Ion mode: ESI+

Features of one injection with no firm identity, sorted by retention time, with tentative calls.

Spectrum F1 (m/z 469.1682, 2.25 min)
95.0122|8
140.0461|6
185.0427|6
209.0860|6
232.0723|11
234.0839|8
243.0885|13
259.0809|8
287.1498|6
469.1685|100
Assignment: Low-mass fragments fit 95.0122 C5H3O2+. No confident formula. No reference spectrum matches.

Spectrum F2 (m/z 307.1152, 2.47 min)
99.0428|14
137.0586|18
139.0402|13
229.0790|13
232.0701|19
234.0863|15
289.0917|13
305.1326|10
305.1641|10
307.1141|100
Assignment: Best ion formula, uncertain: C14H20NaO6+.

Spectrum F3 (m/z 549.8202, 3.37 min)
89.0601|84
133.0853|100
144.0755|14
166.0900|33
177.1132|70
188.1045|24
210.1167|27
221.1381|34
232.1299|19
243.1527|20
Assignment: Low-mass fragments fit 89.0601 C4H9O2+. No confident formula. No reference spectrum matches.
